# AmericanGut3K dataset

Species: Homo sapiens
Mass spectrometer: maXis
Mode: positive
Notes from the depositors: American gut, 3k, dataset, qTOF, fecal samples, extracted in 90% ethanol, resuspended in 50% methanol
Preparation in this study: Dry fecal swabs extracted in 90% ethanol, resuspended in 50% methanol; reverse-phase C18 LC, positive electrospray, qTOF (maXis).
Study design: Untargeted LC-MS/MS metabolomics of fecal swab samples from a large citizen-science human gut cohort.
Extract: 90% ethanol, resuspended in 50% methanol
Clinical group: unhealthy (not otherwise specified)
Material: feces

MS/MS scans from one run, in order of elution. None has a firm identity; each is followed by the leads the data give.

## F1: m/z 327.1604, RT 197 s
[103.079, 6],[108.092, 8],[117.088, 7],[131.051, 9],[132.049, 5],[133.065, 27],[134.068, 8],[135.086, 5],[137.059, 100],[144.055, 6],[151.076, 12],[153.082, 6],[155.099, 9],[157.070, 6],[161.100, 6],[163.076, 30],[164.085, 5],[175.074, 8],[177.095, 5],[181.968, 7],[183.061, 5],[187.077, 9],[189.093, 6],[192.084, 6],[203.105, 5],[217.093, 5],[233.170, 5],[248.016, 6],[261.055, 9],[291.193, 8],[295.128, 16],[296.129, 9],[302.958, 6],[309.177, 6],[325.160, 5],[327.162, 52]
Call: No confident formula. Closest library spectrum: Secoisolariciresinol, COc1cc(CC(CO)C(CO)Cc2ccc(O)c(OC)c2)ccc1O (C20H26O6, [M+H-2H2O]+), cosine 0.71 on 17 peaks; too weak to name it.

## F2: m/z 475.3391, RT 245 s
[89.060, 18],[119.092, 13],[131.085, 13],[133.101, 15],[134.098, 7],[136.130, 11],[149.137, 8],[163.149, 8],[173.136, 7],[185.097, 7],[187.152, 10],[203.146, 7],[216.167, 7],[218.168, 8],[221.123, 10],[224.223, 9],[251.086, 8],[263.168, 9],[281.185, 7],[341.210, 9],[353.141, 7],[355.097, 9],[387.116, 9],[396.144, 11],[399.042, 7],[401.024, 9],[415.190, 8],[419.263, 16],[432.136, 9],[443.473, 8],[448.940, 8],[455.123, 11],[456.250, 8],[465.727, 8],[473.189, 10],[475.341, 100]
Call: Best ion formula, uncertain: C29H47O5+. This scan alone may not settle the call.

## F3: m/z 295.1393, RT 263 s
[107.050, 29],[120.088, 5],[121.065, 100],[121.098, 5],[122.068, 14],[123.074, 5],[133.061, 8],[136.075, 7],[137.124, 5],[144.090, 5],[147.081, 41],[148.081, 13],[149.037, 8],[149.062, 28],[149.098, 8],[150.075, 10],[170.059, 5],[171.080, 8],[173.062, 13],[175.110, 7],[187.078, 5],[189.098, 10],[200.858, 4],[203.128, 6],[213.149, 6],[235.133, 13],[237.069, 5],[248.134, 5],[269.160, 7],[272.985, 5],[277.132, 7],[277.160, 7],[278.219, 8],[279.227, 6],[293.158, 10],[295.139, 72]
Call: Candidate ion formulas, none certain: C13H19N4O4+ 0.10. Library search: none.

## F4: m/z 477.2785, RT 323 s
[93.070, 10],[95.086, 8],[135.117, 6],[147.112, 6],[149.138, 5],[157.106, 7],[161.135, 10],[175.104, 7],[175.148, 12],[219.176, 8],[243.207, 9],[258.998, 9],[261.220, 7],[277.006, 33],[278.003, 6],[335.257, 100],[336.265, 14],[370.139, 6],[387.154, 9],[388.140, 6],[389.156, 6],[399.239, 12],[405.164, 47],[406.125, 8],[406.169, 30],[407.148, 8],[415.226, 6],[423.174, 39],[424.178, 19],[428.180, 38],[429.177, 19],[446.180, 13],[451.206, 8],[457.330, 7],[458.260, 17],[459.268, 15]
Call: Neutral losses: H2O to 459.268. Low-mass fragments fit 147.112 C6H15N2O2+, 135.117 C10H15+, 95.086 C7H11+, 93.070 C7H9+. No confident formula. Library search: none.

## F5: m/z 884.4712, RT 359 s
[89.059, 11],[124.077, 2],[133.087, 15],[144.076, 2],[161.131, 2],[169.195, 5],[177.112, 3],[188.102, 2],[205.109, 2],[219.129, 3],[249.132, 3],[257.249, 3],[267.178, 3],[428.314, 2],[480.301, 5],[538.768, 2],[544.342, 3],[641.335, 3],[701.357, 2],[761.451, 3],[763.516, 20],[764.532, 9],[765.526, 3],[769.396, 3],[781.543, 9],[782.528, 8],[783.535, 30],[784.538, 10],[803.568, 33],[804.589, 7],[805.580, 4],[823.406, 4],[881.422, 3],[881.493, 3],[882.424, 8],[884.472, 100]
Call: Low-mass fragments fit 169.195 C12H25+, 89.059 C4H9O2+. No confident formula. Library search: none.
